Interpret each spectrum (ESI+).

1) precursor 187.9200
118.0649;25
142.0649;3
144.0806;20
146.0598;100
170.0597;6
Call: Formula: undetermined. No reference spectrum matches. Retention 1.0 min.

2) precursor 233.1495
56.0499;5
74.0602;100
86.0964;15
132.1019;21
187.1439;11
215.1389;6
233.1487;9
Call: Ion C10H21N2O4+, likely [M+H]+ of C10H20N2O4; structure open. Likely class: Carboxylic acids and derivatives. Retention 2.3 min.
Peaks:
- 233.1487: C10H21N2O4+ (precursor)
- 215.1389: C10H19N2O3+
- 187.1439: C9H19N2O2+
- 132.1019: C6H14NO2+
- 86.0964: C5H12N+
- 74.0602: C3H8NO+
- 56.0499: C3H6N+
Chance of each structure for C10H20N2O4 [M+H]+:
- Threonylleucine, CC(C)CC(NC(=O)C(N)C(C)O)C(=O)O (0.30)
- Thr-Ile, CCC(C)C(NC(=O)C(N)C(C)O)C(=O)O (0.10)
- not listed (0.60)

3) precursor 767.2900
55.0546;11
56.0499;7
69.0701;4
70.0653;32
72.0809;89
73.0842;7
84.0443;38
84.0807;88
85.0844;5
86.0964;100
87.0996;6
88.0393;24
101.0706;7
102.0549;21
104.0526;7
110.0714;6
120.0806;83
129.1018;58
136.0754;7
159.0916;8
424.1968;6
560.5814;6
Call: Fragments with one fitting formula: 159.0916 C10H11N2+, 136.0754 C8H10NO+, 129.1018 C6H13N2O+, 120.0806 C8H10N+, 110.0714 C5H8N3+, 102.0549 C4H8NO2+, 101.0706 C4H9N2O+, 88.0393 C3H6NO2+, 86.0964 C5H12N+, 84.0807 C5H10N+, 84.0443 C4H6NO+, 72.0809 C4H10N+, 70.0653 C4H8N+, 56.0499 C3H6N+, 55.0546 C4H7+. Formula: undetermined. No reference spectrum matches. Retention 4.1 min.

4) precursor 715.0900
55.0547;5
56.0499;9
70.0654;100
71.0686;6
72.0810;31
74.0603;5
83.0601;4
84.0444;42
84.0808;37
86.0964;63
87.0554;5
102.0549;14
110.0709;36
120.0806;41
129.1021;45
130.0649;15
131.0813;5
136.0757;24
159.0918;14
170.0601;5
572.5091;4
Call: Fragments with one fitting formula: 159.0918 C10H11N2+, 136.0757 C8H10NO+, 130.0649 C9H8N+, 129.1021 C6H13N2O+, 120.0806 C8H10N+, 110.0709 C5H8N3+, 102.0549 C4H8NO2+, 86.0964 C5H12N+, 84.0808 C5H10N+, 84.0444 C4H6NO+, 74.0603 C3H8NO+, 72.0810 C4H10N+, 70.0654 C4H8N+, 56.0499 C3H6N+, 55.0547 C4H7+. Formula: undetermined. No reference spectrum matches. Retention 4.5 min.

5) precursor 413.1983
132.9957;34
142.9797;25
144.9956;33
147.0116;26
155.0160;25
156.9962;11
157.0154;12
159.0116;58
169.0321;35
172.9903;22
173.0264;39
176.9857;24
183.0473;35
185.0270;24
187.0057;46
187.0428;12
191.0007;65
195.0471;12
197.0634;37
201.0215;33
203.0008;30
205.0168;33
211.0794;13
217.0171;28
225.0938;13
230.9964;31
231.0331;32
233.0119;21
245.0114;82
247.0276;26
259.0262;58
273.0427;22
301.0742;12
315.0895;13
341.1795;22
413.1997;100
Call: Ranked ion formulas (unconfirmed): C21H33O6S+ (85% of fragment height). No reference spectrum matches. Retention 7.4 min.

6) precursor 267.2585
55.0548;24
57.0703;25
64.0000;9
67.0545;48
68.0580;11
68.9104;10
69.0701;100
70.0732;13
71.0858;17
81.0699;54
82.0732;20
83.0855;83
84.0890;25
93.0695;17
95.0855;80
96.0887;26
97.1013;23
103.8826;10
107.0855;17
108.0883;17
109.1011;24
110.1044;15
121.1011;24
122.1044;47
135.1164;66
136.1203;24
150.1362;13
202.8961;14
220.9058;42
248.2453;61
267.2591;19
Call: Fragments with one fitting formula: 67.0545 C5H7+, 57.0703 C4H9+, 55.0548 C4H7+. Formula: undetermined. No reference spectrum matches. Retention 8.0 min.

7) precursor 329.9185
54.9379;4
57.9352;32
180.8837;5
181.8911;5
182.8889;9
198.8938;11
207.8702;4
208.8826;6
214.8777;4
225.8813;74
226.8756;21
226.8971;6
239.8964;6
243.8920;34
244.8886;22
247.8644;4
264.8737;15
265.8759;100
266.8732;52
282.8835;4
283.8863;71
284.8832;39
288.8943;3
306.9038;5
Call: Reads as inorganic or metal-containing ion. Retention 11.9 min.

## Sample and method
Species: Mus musculus
Mass spectrometer: Q Exactive
Study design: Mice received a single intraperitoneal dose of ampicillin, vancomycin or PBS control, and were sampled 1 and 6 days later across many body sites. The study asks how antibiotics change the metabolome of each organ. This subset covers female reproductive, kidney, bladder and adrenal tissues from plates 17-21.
Extract: methanol-water (1:1)
Material: adrenal gland
Sex: female
Method: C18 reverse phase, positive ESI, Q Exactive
Dataset: ABX 3D Mouse Plates 17-21
Accession: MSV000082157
